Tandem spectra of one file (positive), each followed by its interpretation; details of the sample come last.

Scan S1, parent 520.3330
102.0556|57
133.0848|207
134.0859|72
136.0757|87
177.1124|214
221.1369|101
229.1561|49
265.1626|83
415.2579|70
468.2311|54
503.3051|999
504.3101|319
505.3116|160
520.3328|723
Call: Likely undecaethylene glycol, OCCOCCOCCOCCOCCOCCOCCOCCOCCOCCOCCO (C22H46O12, [M+NH4]+). Likely class: Organooxygen compounds. (p = 0.81). RT 3.6 min.
Peak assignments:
133.0848 C6H13O3+ from *CCOCCOCCO
177.1124 C8H17O4+ from *CCOCCOCCOCCO
221.1369 C10H21O5+ from *CCOCCOCCOCCOCCO
503.3051 C22H47O12+
520.3328 precursor
Candidates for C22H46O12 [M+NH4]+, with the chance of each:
undecaethylene glycol, OCCOCCOCCOCCOCCOCCOCCOCCOCCOCCOCCO (81%)
not listed (19%)

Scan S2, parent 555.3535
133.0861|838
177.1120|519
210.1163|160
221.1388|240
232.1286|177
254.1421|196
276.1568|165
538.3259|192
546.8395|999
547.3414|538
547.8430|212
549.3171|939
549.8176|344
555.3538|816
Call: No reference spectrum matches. Formula: undetermined. Losses from the precursor: NH3 to 538.3259. Fragments with one fitting formula: 133.0861 C6H13O3+. Commonly read as 133.0861 (polyethylene glycol unit), though other structures fit. RT 4.1 min.

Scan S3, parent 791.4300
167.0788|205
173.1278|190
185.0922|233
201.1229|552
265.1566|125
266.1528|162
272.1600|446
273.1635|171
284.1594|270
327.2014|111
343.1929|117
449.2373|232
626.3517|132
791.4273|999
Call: Tentatively CC(NC(=O)C(NC(=O)C(N)C(C)O)C(C)C)C(=O)NC(C)C(=O)N1CCCC1C(=O)NC(CO)C(=O)NC(C(=O)NC(Cc1ccccc1)C(=O)O)C(C)C or a related isomer (C37H58N8O11, [M+H]+). Likely class: Polypeptides. (p = 0.51). RT 3.8 min.
Peak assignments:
173.1278 C8H17N2O2+
185.0922 C8H13N2O3+
201.1229 C9H17N2O3+
265.1566 C17H19N3+•
266.1528 C18H20NO+
284.1594 C13H22N3O4+
791.4273 precursor
Candidates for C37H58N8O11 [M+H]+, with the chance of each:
CC(NC(=O)C(NC(=O)C(N)C(C)O)C(C)C)C(=O)NC(C)C(=O)N1CCCC1C(=O)NC(CO)C(=O)NC(C(=O)NC(Cc1ccccc1)C(=O)O)C(C)C (41%)
CC(C)CC(NC(=O)C(N)CO)C(=O)NC(C)C(=O)NC(C)C(=O)N1CCCC1C(=O)NC(CO)C(=O)NC(C(=O)NC(Cc1ccccc1)C(=O)O)C(C)C (in silico) (4%)
not listed (55%)

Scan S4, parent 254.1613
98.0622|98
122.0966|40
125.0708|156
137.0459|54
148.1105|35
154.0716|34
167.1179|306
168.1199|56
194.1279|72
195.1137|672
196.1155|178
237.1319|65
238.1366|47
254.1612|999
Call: Tentatively Verpacamide A, NC(N)=NCCCC1NC(=O)C2CCCN2C1=O or a related isomer (C11H19N5O2, [M+H]+). Likely class: Carboxylic acids and derivatives. (p = 0.66). RT 0.5 min.
Peak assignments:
122.0966 C8H12N+
125.0708 C6H9N2O+
137.0459 C5H5N4O+
154.0716 C5H8N5O+
167.1179 C9H15N2O+
194.1279 C10H16N3O+
195.1137 C10H15N2O2+
254.1612 precursor
Candidates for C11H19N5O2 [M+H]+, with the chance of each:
Verpacamide A, NC(N)=NCCCC1NC(=O)C2CCCN2C1=O (66%)
not listed (34%)

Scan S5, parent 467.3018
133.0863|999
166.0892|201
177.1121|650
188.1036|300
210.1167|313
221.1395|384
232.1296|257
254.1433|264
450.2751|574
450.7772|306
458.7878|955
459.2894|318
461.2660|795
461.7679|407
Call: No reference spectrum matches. Formula: undetermined. Losses from the precursor: NH3 to 450.2751. Fragments with one fitting formula: 133.0863 C6H13O3+. Commonly read as 133.0863 (polyethylene glycol unit), though other structures fit. RT 4.0 min.

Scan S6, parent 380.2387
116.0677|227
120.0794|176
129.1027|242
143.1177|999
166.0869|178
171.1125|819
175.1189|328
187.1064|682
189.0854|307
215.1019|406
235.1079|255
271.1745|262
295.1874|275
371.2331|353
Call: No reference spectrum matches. Formula: undetermined. Fragments with one fitting formula: 166.0869 C9H12NO2+, 129.1027 C6H13N2O+. RT 3.4 min.

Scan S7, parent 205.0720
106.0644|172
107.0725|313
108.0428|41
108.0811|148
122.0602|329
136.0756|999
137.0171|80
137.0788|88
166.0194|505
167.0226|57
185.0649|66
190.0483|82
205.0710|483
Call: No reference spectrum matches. Formula: undetermined. Fragments with one fitting formula: 122.0602 C7H8NO+, 108.0811 C7H10N+, 106.0644 C7H8N+. RT 3.9 min.

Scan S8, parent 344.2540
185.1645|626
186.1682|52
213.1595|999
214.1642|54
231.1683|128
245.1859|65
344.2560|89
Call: Tentatively Ile-Val-Leu, CCC(C)C(N)C(=O)NC(C(=O)NC(CC(C)C)C(=O)O)C(C)C or a related isomer (C17H33N3O4, [M+H]+). Likely class: Polypeptides. (p = 0.51). RT 3.6 min.
Peak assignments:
185.1645 C10H21N2O+
213.1595 C11H21N2O2+
245.1859 C12H25N2O3+
344.2560 precursor

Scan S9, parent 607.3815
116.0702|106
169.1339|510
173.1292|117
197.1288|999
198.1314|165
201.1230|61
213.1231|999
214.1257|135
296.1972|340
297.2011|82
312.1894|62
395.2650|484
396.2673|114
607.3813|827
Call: Tentatively CC(C)C(NC(=O)C1CCCN1)C(=O)NC(C(=O)NC(C(=O)N1CCCC1C(=O)N1CCCC1C(=O)O)C(C)C)C(C)C or a related isomer (C30H50N6O7, [M+H]+). Likely class: Polypeptides. (p = 0.62). RT 3.5 min.
Peak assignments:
116.0702 C5H10NO2+
169.1339 C9H17N2O+
173.1292 C8H17N2O2+
197.1288 C10H17N2O2+
201.1230 C9H17N2O3+
213.1231 C10H17N2O3+
296.1972 C15H26N3O3+
395.2650 C20H35N4O4+
607.3813 precursor
Candidates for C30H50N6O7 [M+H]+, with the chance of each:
CC(C)C(NC(=O)C1CCCN1)C(=O)NC(C(=O)NC(C(=O)N1CCCC1C(=O)N1CCCC1C(=O)O)C(C)C)C(C)C (62%)
CC(C)C(N)C(=O)N1CCCC1C(=O)NC(C(=O)NC(C(=O)N1CCCC1C(=O)N1CCCC1C(=O)O)C(C)C)C(C)C (in silico) (4%)
not listed (34%)

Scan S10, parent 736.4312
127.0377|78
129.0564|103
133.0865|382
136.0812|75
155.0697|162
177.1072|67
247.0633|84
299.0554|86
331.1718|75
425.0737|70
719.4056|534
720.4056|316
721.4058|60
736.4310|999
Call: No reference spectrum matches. Formula: undetermined. Losses from the precursor: NH3 to 719.4056. Fragments with one fitting formula: 133.0865 C6H13O3+. Commonly read as 133.0865 (polyethylene glycol unit), though other structures fit. RT 3.8 min.

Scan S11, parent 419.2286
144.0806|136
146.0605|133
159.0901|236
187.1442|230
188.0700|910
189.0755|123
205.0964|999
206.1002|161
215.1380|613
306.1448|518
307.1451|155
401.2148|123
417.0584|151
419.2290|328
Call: Likely formula C21H30N4O5 ([M+H]+, ion C21H31N4O5+). (p = 0.97). RT 3.8 min.
Peak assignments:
144.0806 C10H10N+
146.0605 C9H8NO+
187.1442 C9H19N2O2+
188.0700 C11H10NO2+
205.0964 C11H13N2O2+
215.1380 C10H19N2O3+
306.1448 C15H20N3O4+
307.1451 C19H19N2O2+
419.2290 precursor
Candidates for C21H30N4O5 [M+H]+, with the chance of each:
CCC(C)C(N)C(=O)NC(C(=O)NC(Cc1c[nH]c2ccccc12)C(=O)O)C(C)O (7%)
CC(C)CC(N)C(=O)NC(C(=O)NC(Cc1c[nH]c2ccccc12)C(=O)O)C(C)O (4%)
not listed (89%)

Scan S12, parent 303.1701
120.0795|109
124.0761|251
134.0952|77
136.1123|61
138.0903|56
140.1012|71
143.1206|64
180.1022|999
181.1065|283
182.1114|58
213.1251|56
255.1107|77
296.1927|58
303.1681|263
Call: Tentative composition C17H23N2O3+. This spectrum alone may not be enough to confirm it. (p = 0.65). RT 3.6 min.
Peak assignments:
124.0761 C7H10NO+
136.1123 C9H14N+
138.0903 C8H12NO+
180.1022 C10H14NO2+
303.1681 precursor
Candidates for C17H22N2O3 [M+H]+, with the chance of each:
CCC1=C(C)C(=O)NC1=Cc1[nH]c(C)c(CCC(=O)O)c1C (13%)
CCC1=C(CC)C(=Cc2[nH]cc(CCC(=O)O)c2C)NC1=O (3%)
not listed (84%)

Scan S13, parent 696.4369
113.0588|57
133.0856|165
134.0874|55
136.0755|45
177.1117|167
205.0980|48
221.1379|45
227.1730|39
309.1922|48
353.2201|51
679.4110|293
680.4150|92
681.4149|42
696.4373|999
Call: [M+NH4]+ of C30H62O16; best candidate, uncertain: HO-PEG15-OH, OCCOCCOCCOCCOCCOCCOCCOCCOCCOCCOCCOCCOCCOCCOCCO. Likely class: Organooxygen compounds. (p = 0.58). RT 3.8 min.
Peak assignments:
113.0588 C6H9O2+
133.0856 C6H13O3+
177.1117 C8H17O4+
221.1379 C10H21O5+
309.1922 C14H29O7+
353.2201 C19H31NO5+•
679.4110 C30H63O16+
696.4373 precursor
Candidates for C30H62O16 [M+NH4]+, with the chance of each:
HO-PEG15-OH, OCCOCCOCCOCCOCCOCCOCCOCCOCCOCCOCCOCCOCCOCCOCCO (58%)
CCOC(O)COCCOCCOCCOCCOCCOCCOCCOCCOCCOCCOCCOCCOCCO (3%)
not listed (39%)

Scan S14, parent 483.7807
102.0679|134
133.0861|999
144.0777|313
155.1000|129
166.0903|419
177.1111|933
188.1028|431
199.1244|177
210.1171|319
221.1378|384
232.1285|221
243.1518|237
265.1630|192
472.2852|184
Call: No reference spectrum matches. Formula: undetermined. Fragments with one fitting formula: 133.0861 C6H13O3+. Commonly read as 133.0861 (polyethylene glycol unit), though other structures fit. RT 4.0 min.

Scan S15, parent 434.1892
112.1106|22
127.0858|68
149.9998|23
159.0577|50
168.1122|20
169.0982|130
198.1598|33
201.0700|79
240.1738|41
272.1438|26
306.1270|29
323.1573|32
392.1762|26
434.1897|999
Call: Tentative composition C17H32N5O4S2+. (p = 0.53). RT 0.5 min.
Peak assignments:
127.0858 C6H11N2O+
149.9998 C7H4NOS+
159.0577 C6H11N2OS+
168.1122 C8H14N3O+
198.1598 C10H20N3O+
306.1270 C15H20N3O2S+
323.1573 C12H27N4O2S2+
392.1762 C15H30N5O3S2+
434.1897 precursor

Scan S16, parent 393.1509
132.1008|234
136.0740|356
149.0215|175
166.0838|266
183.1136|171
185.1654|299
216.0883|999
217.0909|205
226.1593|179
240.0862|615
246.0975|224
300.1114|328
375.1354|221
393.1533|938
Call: [M+H]+ of C16H20N6O6; best candidate, uncertain: COC(=O)NC(C(=O)OC)C(O)Cc1c(C)nc2n(C)c3nc[nH]c3c(=O)n12. A better scan would help confirm this. (p = 0.61). RT 3.3 min.
Peak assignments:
136.0740 C6H8N4+•
183.1136 C9H15N2O2+
216.0883 C10H10N5O+
240.0862 C11H14NO5+
393.1533 precursor
Candidates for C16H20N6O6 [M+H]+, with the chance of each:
COC(=O)NC(C(=O)OC)C(O)Cc1c(C)nc2n(C)c3nc[nH]c3c(=O)n12 (61%)
not listed (39%)

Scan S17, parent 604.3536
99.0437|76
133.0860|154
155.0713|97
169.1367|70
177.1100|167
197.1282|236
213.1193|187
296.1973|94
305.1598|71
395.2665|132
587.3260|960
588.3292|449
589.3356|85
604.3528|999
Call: Tentative composition C26H54NO14+. RT 3.6 min.

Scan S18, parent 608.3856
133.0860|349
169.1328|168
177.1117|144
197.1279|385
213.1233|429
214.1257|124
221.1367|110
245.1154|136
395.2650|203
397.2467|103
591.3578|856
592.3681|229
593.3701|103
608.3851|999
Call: Likely HO-PEG13-OH, OCCOCCOCCOCCOCCOCCOCCOCCOCCOCCOCCOCCOCCO (C26H54O14, [M+NH4]+). RT 3.7 min.

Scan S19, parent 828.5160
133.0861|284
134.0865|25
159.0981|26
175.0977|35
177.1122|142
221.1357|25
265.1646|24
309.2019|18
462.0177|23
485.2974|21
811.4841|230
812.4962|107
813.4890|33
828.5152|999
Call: [M+NH4]+ of C36H74O19; best candidate, uncertain: OCCOCCOCCOCCOCCOCCOCCOCCOCCOCCOCCOCCOCCOCCOCCOCCOCCOCCO. A better scan would help confirm this. (p = 0.68). RT 3.9 min.
Peak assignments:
133.0861 C6H13O3+
177.1122 C8H17O4+
265.1646 C12H25O6+
811.4841 C36H75O19+
828.5152 precursor
Candidates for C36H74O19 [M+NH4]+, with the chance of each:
OCCOCCOCCOCCOCCOCCOCCOCCOCCOCCOCCOCCOCCOCCOCCOCCOCCOCCO (68%)
not listed (32%)

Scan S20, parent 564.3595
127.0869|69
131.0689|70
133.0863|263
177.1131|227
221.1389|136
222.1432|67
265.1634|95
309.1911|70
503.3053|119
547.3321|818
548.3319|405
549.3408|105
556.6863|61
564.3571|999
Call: Likely dodecaethylene glycol, OCCOCCOCCOCCOCCOCCOCCOCCOCCOCCOCCOCCO (C24H50O13, [M+NH4]+). Likely class: Organooxygen compounds. (p = 0.78). RT 3.6 min.
Peak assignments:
133.0863 C6H13O3+ from *CCOCCOCCO
177.1131 C8H17O4+ from *CCOCCOCCOCCO
221.1389 C10H21O5+ from *CCOCCOCCOCCOCCO
265.1634 C12H25O6+ from *CCOCCOCCOCCOCCOCCO
309.1911 C14H29O7+ from *CCOCCOCCOCCOCCOCCOCCO
503.3053 C22H47O12+ from *OCCOCCOCCOCCOCCOCCOCCOCCOCCOCCOCCO
547.3321 C24H51O13+
564.3571 precursor
Candidates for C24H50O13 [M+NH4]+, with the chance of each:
dodecaethylene glycol, OCCOCCOCCOCCOCCOCCOCCOCCOCCOCCOCCOCCO (78%)
not listed (22%)

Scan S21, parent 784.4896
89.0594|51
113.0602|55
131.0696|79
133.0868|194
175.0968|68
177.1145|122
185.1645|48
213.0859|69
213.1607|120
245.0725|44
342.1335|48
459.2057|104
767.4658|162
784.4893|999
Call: Tentative composition C34H74NO18+. (p = 0.73). RT 3.9 min.
Peak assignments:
89.0594 C4H9O2+
113.0602 C6H9O2+
131.0696 C6H11O3+
133.0868 C6H13O3+
175.0968 C8H15O4+
177.1145 C11H15NO+•
342.1335 C19H20NO5+
767.4658 C34H71O18+
784.4893 precursor

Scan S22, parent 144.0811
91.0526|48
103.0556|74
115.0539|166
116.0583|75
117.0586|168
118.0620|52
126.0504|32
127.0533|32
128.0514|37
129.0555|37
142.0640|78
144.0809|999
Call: Composition C10H10N+; not identified further. A better scan would help confirm this. RT 1.3 min.

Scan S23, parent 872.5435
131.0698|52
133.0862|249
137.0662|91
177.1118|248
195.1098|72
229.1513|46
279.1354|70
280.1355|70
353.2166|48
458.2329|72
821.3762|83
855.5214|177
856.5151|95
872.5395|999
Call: Tentative composition C38H82NO20+. (p = 0.79). RT 4.0 min.
Peak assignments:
131.0698 C6H11O3+
133.0862 C6H13O3+
177.1118 C8H17O4+
353.2166 C16H33O8+
458.2329 C29H32NO4+
856.5151 C37H78NO20+
872.5395 precursor

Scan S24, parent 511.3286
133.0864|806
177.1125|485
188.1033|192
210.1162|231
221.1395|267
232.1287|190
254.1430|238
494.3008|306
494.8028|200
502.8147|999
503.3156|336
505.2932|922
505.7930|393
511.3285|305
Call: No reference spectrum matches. Formula: undetermined. Losses from the precursor: NH3 to 494.3008. Fragments with one fitting formula: 133.0864 C6H13O3+. Commonly read as 133.0864 (polyethylene glycol unit), though other structures fit. RT 4.1 min.

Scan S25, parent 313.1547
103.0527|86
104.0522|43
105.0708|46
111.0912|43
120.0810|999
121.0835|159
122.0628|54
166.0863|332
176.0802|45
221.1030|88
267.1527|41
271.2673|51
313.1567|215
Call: [M+H]+ of C18H20N2O3; probably Phe-Phe, NC(Cc1ccccc1)C(=O)NC(Cc1ccccc1)C(=O)O or a near isomer. Likely class: Carboxylic acids and derivatives. A better scan would help confirm this. (p = 0.80). RT 3.7 min.
Peak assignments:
105.0708 C8H9+
111.0912 C6H11N2+
120.0810 C8H10N+
166.0863 C9H12NO2+
313.1567 precursor
Candidates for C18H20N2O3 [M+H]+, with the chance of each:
Phe-Phe, NC(Cc1ccccc1)C(=O)NC(Cc1ccccc1)C(=O)O (80%)
not listed (20%)

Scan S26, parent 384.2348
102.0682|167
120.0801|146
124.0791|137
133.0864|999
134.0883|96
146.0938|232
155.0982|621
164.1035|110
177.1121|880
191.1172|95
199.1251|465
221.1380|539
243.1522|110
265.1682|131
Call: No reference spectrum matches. Formula: undetermined. Fragments with one fitting formula: 133.0864 C6H13O3+, 120.0801 C8H10N+. Commonly read as 133.0864 (polyethylene glycol unit), though other structures fit. RT 3.9 min.

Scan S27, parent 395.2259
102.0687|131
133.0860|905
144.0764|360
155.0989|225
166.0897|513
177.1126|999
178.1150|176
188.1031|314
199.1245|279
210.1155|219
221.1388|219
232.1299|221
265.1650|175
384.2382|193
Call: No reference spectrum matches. Formula: undetermined. Fragments with one fitting formula: 144.0764 C5H10N3O2+. RT 3.9 min.

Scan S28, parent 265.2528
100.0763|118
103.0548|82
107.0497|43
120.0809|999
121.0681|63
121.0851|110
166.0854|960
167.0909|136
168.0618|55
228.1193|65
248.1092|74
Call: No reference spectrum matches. Formula: undetermined. RT 0.6 min.

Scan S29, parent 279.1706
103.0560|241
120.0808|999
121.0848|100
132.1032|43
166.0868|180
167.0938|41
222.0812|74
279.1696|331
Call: Tentatively 2-[[(2S)-2-amino-3-phenylpropanoyl]amino]hexanoic acid, CCCCC(NC(=O)C(N)Cc1ccccc1)C(=O)O or a related isomer (C15H22N2O3, [M+H]+). Likely class: Carboxylic acids and derivatives. (p = 0.52). RT 3.5 min.
Peak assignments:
120.0808 C8H10N+
166.0868 C9H12NO2+
279.1696 precursor

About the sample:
Sample origin: Homo sapiens
Mass spectrometer: maXis
Study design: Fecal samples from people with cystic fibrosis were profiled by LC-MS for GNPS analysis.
Clinical group: cystic fibrosis
Material: feces
Data set: CF Fecal study
Tags: cystic fibrosis, fecal
Accession: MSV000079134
